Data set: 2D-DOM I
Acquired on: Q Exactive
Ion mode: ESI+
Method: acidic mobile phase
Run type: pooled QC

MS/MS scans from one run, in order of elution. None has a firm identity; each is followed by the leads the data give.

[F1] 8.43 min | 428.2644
83.050, 20 [C5H7O+] / 95.050, 29 [C6H7O+] / 95.086, 21 [C7H11+] / 109.065, 32 [C7H9O+] / 125.060, 18 [C7H9O2+] / 133.101, 18 [C10H13+] / 161.096, 18 [C11H13O+] / 165.091, 100 [C10H13O2+] / 197.117, 45 [C11H17O3+] / 379.176, 21
Assignment: Ion C22H38NO7+, likely [M+H]+ of C22H37NO7; structure open.

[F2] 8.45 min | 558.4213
99.081, 6 [C6H11O+] / 101.097, 4 / 115.076, 14 [C6H11O2+] / 117.091, 100 [C6H13O2+] / 131.071, 6 [C6H11O3+] / 135.081, 5 [C9H11O+] / 175.133, 36 [C9H19O3+] / 191.072, 4 / 233.175, 16 [C12H25O4+] / 447.346, 5
Assignment: Tentatively PPG (9), CC(O)COC(C)COC(C)COC(C)COC(C)COC(C)COC(C)COC(C)COC(C)CO (C27H56O10, [M+NH4]+). Class: Organooxygen compounds.
Chance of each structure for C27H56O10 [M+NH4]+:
  PPG (9), CC(O)COC(C)COC(C)COC(C)COC(C)COC(C)COC(C)COC(C)COC(C)CO (0.65)
  something else (0.35)

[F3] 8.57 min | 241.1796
93.070, 14 [C7H9+] / 95.086, 22 [C7H11+] / 107.086, 16 [C8H11+] / 121.101, 14 [C9H13+] / 135.117, 39 [C10H15+] / 145.101, 23 [C11H13+ (loss of C3H12O3)] / 163.112, 63 [C11H15O+ (loss of C3H10O2)] / 181.122, 15 [C11H17O2+ (loss of C3H8O)] / 223.169, 32 [C14H23O2+ (loss of H2O)] / 227.128, 100
Assignment: Ion C14H25O3+, likely [M+H]+ of C14H24O3; structure open.

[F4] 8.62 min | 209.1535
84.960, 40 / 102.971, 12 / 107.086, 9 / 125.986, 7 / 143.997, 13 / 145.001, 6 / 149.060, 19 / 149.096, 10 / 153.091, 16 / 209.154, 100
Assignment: Composition C13H21O2+; not identified further. A better scan would help confirm this.

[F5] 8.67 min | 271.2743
95.086, 3 / 240.232, 100 [C15H30NO+ (loss of CH5N)] / 254.248, 13 [C16H32NO+ (loss of NH3)] / 271.274, 30 [C16H35N2O+ precursor]
Assignment: [M+H]+ of C16H34N2O; a weak lead is N-[3-(methylamino)propyl]dodecanamide, CCCCCCCCCCCC(=O)NCCCNC or something close to it.
Chance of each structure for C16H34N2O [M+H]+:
  N-[3-(methylamino)propyl]dodecanamide, CCCCCCCCCCCC(=O)NCCCNC (0.67)
  something else (0.33)

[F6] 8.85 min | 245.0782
81.071, 7 [C6H9+] / 93.070, 8 [C7H9+] / 109.101, 7 [C8H13+] / 121.101, 10 [C9H13+] / 157.101, 9 / 185.096, 8 / 199.112, 6 / 199.133, 10 / 227.107, 15 / 245.079, 100 [C12H14NaO4+ precursor]
Assignment: Ion formula probably C12H14NaO4+.

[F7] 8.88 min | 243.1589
81.070, 17 [C6H9+] / 105.070, 14 [C8H9+] / 123.117, 15 [C9H15+] / 147.117, 81 [C11H15+ (loss of C2H8O4)] / 157.101, 14 [C12H13+ (loss of CH10O4)] / 165.127, 37 [C11H17O+ (loss of C2H6O3)] / 175.112, 21 [C12H15O+ (loss of CH8O3)] / 193.122, 14 [C12H17O2+ (loss of CH6O2)] / 226.081, 17 / 229.143, 100 [C12H21O4+ (loss of CH2)]
Assignment: Tentatively the lipid FA 12:2;O2 methyl ester (C13H22O4, [M+H]+).

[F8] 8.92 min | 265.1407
135.081, 12 [C9H11O+] / 145.101, 11 [C11H13+] / 159.117, 9 [C12H15+] / 173.096, 9 [C12H13O+ (loss of CH9NaO3)] / 187.112, 11 [C13H15O+ (loss of H7NaO3)] / 191.107, 8 [C12H15O2+ (loss of CH7NaO2)] / 205.122, 17 / 233.117, 13 / 247.170, 16 / 265.142, 100 [C13H22NaO4+ precursor]
Assignment: Ion C13H22NaO4+, likely [M+Na]+ of C13H22O4; structure open. Another ion of the same compound would help confirm this.

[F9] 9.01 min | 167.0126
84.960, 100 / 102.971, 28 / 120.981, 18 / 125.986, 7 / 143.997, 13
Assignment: Likely inorganic or metal-containing ion.

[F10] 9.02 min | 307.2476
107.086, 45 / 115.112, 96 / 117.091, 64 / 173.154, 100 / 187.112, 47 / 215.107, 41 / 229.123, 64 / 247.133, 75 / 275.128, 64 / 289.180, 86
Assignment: Ion C16H35O5+, likely [M+H]+ of C16H34O5; structure open.

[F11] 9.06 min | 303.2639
81.070, 3 / 95.086, 3 / 163.148, 9 [C12H19+] / 173.133, 4 / 180.175, 12 / 181.159, 5 / 226.180, 100 [C13H24NO2+ (loss of C3H11NO)] / 258.206, 16 [C14H28NO3+ (loss of C2H7N)] / 259.190, 12
Assignment: Ion formula probably C16H35N2O3+.

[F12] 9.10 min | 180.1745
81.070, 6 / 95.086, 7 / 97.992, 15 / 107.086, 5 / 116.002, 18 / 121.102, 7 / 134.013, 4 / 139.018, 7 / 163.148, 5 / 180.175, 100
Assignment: Composition C12H22N+; not identified further. Another ion of the same compound would help confirm this.

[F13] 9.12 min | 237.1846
95.086, 25 [C7H11+] / 107.086, 23 [C8H11+] / 109.102, 25 [C8H13+] / 121.101, 35 [C9H13+] / 137.096, 22 [C9H13O+] / 159.117, 29 [C12H15+ (loss of C3H10O2)] / 161.132, 24 [C12H17+ (loss of C3H8O2)] / 177.127, 66 [C12H17O+ (loss of C3H8O)] / 205.122, 100 / 237.185, 71 [C15H25O2+ precursor]
Assignment: Composition C15H25O2+; not identified further.

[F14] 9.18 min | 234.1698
83.086, 9 [C6H11+] / 97.102, 27 [C7H13+] / 107.086, 13 [C8H11+] / 125.096, 50 [C8H13O+] / 135.080, 14 [C9H11O+ (loss of C2H13NO3)] / 153.091, 15 [C9H13O2+ (loss of C2H11NO2)] / 157.122, 7 [C9H17O2+ (loss of C2H7NO2)] / 185.117, 5 [C10H17O3+ (loss of CH7NO)] / 203.128, 100 [C10H19O4+ (loss of CH5N)] / 217.143, 7 [C11H21O4+ (loss of NH3)]
Assignment: Tentatively Dimethyl azelate, COC(=O)CCCCCCCC(=O)OC (C11H20O4, [M+NH4]+). Class: Fatty Acyls.
Chance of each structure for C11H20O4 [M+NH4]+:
  Dimethyl azelate, COC(=O)CCCCCCCC(=O)OC (0.52)
  10-Methoxy-10-oxodecanoic acid, COC(=O)CCCCCCCCC(=O)O (0.06)
  something else (0.42)

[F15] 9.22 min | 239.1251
81.070, 27 [C6H9+] / 95.086, 22 [C7H11+] / 105.070, 29 [C8H9+] / 119.086, 25 [C9H11+] / 133.101, 25 [C10H13+] / 161.132, 100 / 189.128, 32 / 207.138, 66 / 211.169, 26 / 239.126, 100 [C11H20NaO4+ precursor]
Assignment: Ion formula probably C11H20NaO4+.
